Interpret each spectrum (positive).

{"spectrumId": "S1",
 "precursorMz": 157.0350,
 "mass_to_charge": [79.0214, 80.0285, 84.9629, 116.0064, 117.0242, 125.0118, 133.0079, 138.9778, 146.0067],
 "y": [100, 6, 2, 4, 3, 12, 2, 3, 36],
 "assignment": ["C2H7OS+ loss of C2H6OS", "", "", "", "", "", "", "", ""]}
Result: Ion formula probably C4H13O2S2+. Confidence 0.89. RT 3.7 min.

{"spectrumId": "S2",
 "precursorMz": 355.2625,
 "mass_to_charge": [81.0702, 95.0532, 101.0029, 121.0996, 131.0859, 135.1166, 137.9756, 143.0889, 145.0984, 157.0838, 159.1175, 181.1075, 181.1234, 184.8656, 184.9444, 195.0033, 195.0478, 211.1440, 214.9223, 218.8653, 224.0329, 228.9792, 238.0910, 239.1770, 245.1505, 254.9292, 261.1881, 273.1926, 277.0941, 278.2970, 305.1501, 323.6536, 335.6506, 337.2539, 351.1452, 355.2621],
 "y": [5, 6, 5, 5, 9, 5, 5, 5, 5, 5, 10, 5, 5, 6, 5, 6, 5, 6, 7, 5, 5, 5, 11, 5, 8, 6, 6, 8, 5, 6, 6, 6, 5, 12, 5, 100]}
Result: Ion formula probably C24H35O2+. RT 2.9 min.

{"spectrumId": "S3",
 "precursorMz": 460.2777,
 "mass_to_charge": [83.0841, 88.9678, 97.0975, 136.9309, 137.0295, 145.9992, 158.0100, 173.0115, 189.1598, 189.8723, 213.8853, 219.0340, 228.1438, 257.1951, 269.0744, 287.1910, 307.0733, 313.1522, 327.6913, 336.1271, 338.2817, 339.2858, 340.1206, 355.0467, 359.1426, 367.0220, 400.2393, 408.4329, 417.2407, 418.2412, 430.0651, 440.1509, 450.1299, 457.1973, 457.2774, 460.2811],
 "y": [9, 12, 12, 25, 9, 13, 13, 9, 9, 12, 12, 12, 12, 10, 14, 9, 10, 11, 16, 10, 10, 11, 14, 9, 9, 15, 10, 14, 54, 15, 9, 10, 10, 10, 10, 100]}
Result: Ion formula probably C21H44NNaO6P+. This scan alone may not settle the call. RT 4.7 min.

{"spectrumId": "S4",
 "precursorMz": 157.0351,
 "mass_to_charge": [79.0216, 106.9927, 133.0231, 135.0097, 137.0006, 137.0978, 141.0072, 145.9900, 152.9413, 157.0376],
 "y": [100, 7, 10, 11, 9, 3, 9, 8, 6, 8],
 "assignment": ["C2H7OS+ loss of C2H6OS", "", "", "", "", "", "", "", "", ""]}
Result: Ion formula probably C4H13O2S2+. This scan alone may not settle the call. Confidence 0.87. RT 4.4 min.

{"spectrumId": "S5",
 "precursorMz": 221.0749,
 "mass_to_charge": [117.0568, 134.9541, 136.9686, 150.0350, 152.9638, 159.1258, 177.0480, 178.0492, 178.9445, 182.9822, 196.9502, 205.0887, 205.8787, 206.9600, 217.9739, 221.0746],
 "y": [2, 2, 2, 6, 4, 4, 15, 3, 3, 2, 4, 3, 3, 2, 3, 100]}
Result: [M+H]+ of C11H12N2OS; best candidate, uncertain: 2-(4-Morpholinyl)benzothiazole, c1ccc2sc(N3CCOCC3)nc2c1. RT 2.7 min.

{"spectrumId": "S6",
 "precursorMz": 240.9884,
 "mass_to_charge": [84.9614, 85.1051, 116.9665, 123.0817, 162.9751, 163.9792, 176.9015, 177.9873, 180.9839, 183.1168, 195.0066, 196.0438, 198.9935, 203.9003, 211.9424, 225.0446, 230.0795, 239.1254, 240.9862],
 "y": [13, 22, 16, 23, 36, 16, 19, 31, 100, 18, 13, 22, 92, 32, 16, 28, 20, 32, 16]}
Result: Reads as inorganic or metal-containing ion. This scan alone may not settle the call. Confidence 0.77. RT 4.8 min.

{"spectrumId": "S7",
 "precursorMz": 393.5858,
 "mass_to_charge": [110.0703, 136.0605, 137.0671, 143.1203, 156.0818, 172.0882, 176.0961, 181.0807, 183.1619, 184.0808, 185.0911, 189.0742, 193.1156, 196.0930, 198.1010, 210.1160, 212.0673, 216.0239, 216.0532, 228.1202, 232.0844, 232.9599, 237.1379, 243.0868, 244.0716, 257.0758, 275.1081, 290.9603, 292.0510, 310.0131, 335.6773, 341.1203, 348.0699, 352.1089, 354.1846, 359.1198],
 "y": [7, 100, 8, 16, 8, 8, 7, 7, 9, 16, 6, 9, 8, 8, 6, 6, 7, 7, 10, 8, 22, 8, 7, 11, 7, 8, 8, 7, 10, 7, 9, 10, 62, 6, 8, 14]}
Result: Low-mass fragments fit 110.0703 C5H8N3+. RT 1.9 min.

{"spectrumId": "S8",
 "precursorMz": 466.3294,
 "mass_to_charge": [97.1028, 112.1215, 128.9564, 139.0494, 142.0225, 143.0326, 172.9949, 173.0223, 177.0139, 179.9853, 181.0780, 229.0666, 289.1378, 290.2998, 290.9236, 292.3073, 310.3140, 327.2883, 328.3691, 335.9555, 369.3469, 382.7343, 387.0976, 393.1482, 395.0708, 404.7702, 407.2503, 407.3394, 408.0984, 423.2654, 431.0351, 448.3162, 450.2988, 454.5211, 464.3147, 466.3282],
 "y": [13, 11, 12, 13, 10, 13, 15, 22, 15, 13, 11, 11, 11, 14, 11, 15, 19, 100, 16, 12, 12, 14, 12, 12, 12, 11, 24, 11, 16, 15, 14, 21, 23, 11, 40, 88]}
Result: Tentative formulas, best first: C23H49NO6P+ 0.55. If right, neutral C23H48NO6P, [M+H]+. Under C23H49NO6P+: fragments: 450.2988 C22H45NO6P+, 448.3162 C23H47NO5P+, 327.2883 C20H39O3+. RT 4.8 min.

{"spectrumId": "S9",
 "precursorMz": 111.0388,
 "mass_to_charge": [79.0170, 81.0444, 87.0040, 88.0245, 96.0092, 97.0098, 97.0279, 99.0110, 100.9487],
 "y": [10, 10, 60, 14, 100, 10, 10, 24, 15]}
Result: No confident match or formula. RT 4.0 min.

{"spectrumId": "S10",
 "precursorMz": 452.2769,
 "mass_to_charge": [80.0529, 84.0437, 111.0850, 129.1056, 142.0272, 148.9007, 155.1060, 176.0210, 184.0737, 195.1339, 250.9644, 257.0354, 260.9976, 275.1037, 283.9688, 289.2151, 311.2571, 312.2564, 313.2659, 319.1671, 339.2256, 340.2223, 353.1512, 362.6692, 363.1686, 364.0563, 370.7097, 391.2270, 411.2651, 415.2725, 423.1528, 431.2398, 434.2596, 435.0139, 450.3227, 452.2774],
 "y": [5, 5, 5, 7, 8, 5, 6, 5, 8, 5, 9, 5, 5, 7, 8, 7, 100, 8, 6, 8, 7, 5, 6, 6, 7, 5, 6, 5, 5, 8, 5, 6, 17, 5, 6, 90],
 "assignment": ["", "C4H6NO+", "", "", "", "", "C9H15O2+", "", "C5H15NO4P+", "", "", "", "", "", "", "C19H29O2+", "C19H35O3+", "", "", "C15H28O5P+", "", "C15H35NO5P+", "", "", "", "", "", "", "", "", "", "", "", "", "", "C21H43NO7P+ precursor"]}
Result: Ion formula probably C21H43NO7P+. Class: Glycerophospholipids. Confidence 0.79. RT 3.8 min.

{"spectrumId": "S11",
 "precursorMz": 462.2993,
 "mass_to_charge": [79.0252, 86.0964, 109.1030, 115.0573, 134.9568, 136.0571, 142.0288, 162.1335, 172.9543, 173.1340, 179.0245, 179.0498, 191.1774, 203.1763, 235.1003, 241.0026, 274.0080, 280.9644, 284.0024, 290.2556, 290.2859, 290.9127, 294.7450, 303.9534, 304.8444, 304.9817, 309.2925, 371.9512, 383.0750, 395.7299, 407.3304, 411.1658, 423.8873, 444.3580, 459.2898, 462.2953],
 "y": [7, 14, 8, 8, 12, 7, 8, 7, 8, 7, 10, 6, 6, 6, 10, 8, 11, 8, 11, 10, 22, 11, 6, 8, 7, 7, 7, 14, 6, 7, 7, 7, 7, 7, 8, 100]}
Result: Low-mass fragments fit 86.0964 C5H12N+. Possible markers: 86.0964 (leucine or isoleucine immonium). RT 4.4 min.

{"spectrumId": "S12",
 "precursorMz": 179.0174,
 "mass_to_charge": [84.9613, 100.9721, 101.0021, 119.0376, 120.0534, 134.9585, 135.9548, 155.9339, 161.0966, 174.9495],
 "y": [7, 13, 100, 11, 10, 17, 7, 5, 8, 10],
 "assignment": ["", "", "C2H6NaOS+ loss of C2H6OS", "", "", "", "", "", "", ""]}
Result: Ion formula probably C4H12NaO2S2+. This scan alone may not settle the call. Confidence 0.79. RT 3.9 min.

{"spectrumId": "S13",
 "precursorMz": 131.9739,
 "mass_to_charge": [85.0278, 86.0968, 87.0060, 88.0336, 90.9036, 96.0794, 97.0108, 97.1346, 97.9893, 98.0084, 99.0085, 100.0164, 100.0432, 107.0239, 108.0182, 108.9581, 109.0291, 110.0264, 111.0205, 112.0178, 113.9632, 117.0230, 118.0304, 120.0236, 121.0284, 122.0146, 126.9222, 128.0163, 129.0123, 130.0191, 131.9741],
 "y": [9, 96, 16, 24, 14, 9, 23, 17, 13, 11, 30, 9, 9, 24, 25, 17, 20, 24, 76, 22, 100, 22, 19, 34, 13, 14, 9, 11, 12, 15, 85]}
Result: Neutral losses: H2O to 113.9632. RT 5.4 min.

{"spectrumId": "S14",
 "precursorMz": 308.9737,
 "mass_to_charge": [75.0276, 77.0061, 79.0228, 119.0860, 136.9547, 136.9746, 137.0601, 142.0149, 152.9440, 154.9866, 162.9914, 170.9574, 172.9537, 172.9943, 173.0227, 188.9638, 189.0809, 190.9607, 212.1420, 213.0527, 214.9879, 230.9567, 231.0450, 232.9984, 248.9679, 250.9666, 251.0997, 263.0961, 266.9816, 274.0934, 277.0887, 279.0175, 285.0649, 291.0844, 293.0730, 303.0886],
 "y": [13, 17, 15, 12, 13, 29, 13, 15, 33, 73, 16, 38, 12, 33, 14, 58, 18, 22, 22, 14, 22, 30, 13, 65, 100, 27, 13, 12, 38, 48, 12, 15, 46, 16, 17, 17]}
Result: Unknown. RT 3.5 min.

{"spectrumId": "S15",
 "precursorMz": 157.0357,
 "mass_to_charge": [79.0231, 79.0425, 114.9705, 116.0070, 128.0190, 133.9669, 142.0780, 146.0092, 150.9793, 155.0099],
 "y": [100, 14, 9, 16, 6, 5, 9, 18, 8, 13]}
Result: Ion formula probably C4H13O2S2+. The call may need more than this one scan. Much of the strong signal is not assigned to this ion. RT 5.0 min.

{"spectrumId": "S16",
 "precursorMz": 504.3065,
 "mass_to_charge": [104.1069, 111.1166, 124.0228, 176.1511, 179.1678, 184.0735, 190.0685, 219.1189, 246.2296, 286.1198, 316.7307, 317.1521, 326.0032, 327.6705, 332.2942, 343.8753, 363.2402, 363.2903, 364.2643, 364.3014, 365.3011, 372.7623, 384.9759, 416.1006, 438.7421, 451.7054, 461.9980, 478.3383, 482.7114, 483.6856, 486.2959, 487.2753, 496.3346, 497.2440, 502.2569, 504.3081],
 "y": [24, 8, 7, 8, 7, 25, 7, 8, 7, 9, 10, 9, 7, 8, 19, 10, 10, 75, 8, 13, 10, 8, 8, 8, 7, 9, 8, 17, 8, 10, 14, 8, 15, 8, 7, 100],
 "assignment": ["C5H14NO+", "C8H15+", "", "", "", "C5H15NO4P+", "", "", "", "C13H21NO4P+", "", "C15H26O5P+", "", "", "C22H38NO+", "", "C21H33NO4+•", "C23H39O3+", "", "", "", "", "", "", "", "", "", "", "", "", "C25H45NO6P+ loss of H2O", "", "", "", "", "C25H47NO7P+ precursor"]}
Result: Ion formula probably C25H47NO7P+. Class: Glycerophospholipids. Confidence 0.59. RT 4.4 min.

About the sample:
Species: Mus musculus
Mass spectrometer: maXis
Sample metadata: health: autism spectrum disorder model
Dataset: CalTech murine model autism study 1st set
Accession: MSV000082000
